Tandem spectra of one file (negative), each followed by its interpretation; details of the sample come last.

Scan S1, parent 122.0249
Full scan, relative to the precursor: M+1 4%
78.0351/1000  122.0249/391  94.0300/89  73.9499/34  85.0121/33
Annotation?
Losses from the precursor: CO2 to 78.0351. Likely formula C6H5NO2 ([M-H]-, ion C6H4NO2-). Observed at 2.8 min. Energy setting: 40.
Candidates for C6H5NO2 [M-H]-, with the chance of each: nicotinic acid, O=C(O)c1cccnc1 30%; Isonicotinic acid, O=C(O)c1ccncc1 5%; other 65%

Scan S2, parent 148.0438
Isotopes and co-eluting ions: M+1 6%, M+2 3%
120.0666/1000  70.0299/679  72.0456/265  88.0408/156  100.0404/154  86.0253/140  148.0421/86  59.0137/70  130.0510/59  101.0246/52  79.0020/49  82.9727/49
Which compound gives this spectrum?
Losses from the precursor: CH4S to 100.0404. Composition C5H10NO2S-; not identified further. Likely class: Carboxylic acids and derivatives. Observed at 2.8 min. Energy setting: 40.

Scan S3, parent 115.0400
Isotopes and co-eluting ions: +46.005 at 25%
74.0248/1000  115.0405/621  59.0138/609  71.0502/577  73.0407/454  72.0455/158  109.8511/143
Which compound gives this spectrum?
Losses from the precursor: CO2 to 71.0502. Composition C5H7O3-; not identified further. Observed at 2.9 min. Energy setting: 40.

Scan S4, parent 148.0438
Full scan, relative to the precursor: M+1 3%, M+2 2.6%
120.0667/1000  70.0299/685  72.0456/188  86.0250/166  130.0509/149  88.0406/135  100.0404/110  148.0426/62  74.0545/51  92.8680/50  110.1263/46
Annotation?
Losses from the precursor: CH4S to 100.0404. Composition C5H10NO2S-; not identified further. Observed at 3.0 min. Energy setting: 40.

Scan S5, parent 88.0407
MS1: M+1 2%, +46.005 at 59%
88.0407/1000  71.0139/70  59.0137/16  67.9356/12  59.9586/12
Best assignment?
Losses from the precursor: NH3 to 71.0139. Likely formula C3H7NO2 ([M-H]-, ion C3H6NO2-). Observed at 3.0 min. Energy setting: 40.
Candidates for C3H7NO2 [M-H]-, with the chance of each: beta-Alanine, NCCC(=O)O 48%; Alanine, CC(N)C(=O)O 3%; other 49%

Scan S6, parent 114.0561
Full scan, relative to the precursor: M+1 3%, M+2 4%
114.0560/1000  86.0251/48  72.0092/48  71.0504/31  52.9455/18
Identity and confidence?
Losses from the precursor: C2H4 to 86.0251, C3H6 to 72.0092, HNCO to 71.0504. Likely formula C5H9NO2 ([M-H]-, ion C5H8NO2-). Observed at 3.0 min. Energy setting: 40.

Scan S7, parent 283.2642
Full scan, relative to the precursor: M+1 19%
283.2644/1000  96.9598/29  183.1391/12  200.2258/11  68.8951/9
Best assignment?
Composition C18H35O2-; not identified further. Observed at 3.0 min. Energy setting: 40.

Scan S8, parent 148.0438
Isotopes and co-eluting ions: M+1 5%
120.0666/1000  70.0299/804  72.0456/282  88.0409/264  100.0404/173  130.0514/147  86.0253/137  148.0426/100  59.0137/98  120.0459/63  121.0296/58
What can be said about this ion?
Losses from the precursor: CH4S to 100.0404. Composition C5H10NO2S-; not identified further. Likely class: Carboxylic acids and derivatives. Observed at 3.2 min. Energy setting: 40.

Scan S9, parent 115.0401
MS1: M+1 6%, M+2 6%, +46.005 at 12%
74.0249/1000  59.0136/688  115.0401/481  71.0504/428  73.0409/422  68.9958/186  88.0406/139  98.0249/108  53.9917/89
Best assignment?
Losses from the precursor: CO2 to 71.0504. Composition C5H7O3-; not identified further. Observed at 3.3 min. Energy setting: 40.

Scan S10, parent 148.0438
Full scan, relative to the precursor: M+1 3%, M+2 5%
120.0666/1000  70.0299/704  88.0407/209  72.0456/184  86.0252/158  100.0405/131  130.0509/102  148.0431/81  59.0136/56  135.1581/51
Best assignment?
Losses from the precursor: CH4S to 100.0405. Composition C5H10NO2S-; not identified further. Likely class: Carboxylic acids and derivatives. Observed at 3.4 min. Energy setting: 40.

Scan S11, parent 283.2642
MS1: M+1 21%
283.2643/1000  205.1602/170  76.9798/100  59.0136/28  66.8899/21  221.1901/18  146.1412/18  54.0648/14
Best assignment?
Best ion formula, uncertain: C18H35O2-. A better scan would help confirm this. Observed at 3.4 min. Energy setting: 40.

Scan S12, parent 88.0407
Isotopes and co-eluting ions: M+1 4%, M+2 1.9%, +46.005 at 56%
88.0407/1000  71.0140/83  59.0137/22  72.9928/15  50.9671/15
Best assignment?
Losses from the precursor: NH3 to 71.0140. Likely formula C3H7NO2 ([M-H]-, ion C3H6NO2-). Observed at 3.4 min. Energy setting: 40.
Candidates for C3H7NO2 [M-H]-, with the chance of each: Alanine, CC(N)C(=O)O 21%; beta-Alanine, NCCC(=O)O 7%; other 72%

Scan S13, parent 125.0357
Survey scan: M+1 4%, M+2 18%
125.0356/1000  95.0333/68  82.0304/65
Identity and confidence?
Losses from the precursor: HNCO to 82.0304. Likely formula C5H6N2O2 ([M-H]-, ion C5H5N2O2-). Observed at 3.4 min. Energy setting: 40.

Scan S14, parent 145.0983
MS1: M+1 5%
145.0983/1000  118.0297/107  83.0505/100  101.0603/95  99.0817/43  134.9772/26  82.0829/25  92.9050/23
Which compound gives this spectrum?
Composition C6H13N2O2-; not identified further. Observed at 3.4 min. Energy setting: 40.

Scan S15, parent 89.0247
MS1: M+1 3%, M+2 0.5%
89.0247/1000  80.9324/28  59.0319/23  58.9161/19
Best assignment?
Composition C3H5O3-; not identified further. A better scan would help confirm this. Observed at 3.5 min. Energy setting: 40.

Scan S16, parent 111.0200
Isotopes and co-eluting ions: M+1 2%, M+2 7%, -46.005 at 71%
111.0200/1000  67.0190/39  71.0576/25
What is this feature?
Composition C4H3N2O2-; not identified further. A better scan would help confirm this. Observed at 3.6 min. Energy setting: 40.

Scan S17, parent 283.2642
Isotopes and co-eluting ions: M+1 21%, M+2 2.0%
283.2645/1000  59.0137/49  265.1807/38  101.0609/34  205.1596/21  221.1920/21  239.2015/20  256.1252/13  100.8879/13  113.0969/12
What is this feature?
Likely formula C18H36O2 ([M-H]-, ion C18H35O2-). Observed at 3.6 min. Energy setting: 40.

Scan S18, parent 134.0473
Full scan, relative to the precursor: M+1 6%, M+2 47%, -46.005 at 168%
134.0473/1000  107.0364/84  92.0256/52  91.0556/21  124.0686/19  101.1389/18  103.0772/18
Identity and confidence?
Losses from the precursor: HCN to 107.0364. Composition C5H4N5-; not identified further. A better scan would help confirm this. Observed at 3.6 min. Energy setting: 40.

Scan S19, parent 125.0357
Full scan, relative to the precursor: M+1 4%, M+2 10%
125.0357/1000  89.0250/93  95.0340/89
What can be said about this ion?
Best ion formula, uncertain: C5H5N2O2-. A better scan would help confirm this. Observed at 3.6 min. Energy setting: 40.

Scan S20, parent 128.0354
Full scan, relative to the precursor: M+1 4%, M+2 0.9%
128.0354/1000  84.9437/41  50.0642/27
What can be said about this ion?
Best ion formula, uncertain: C5H6NO3-. A better scan would help confirm this. Observed at 3.7 min. Energy setting: 40.

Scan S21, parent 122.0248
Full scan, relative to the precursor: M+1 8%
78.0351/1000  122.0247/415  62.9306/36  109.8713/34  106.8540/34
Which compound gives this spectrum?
Losses from the precursor: CO2 to 78.0351. Likely formula C6H5NO2 ([M-H]-, ion C6H4NO2-). Observed at 3.7 min. Energy setting: 40.
Candidates for C6H5NO2 [M-H]-, with the chance of each: nicotinic acid, O=C(O)c1cccnc1 41%; Isonicotinic acid, O=C(O)c1ccncc1 6%; other 53%

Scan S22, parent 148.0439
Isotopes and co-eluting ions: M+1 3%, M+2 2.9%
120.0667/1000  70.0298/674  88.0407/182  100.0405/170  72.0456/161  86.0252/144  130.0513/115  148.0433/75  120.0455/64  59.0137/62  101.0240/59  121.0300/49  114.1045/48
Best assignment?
Losses from the precursor: CH4S to 100.0405. Composition C5H10NO2S-; not identified further. Likely class: Carboxylic acids and derivatives. Observed at 3.8 min. Energy setting: 40.

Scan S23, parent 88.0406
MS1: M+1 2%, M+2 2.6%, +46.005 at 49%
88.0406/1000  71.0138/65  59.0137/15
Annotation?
Losses from the precursor: NH3 to 71.0138. Tentatively Alanine, CC(N)C(=O)O or a related isomer (C3H7NO2, [M-H]-). Likely class: Carboxylic acids and derivatives. Observed at 3.8 min. Energy setting: 40.
Candidates for C3H7NO2 [M-H]-, with the chance of each: Alanine, CC(N)C(=O)O 41%; beta-Alanine, NCCC(=O)O 6%; other 53%

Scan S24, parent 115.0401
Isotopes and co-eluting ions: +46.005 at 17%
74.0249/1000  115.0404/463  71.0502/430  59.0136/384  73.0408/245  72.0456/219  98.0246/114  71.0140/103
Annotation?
Losses from the precursor: CO2 to 71.0502. Composition C5H7O3-; not identified further. Observed at 3.8 min. Energy setting: 40.

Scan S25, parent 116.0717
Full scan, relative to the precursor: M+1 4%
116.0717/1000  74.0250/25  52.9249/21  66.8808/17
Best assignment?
Losses from the precursor: C3H6 to 74.0250. Best ion formula, uncertain: C5H10NO2-. Observed at 3.9 min. Energy setting: 40.

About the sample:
Species: Mus musculus
Acquired on: Thermo Q Exactive Orbitrap
Extract: 80% methanol
Material: T cells
Sample: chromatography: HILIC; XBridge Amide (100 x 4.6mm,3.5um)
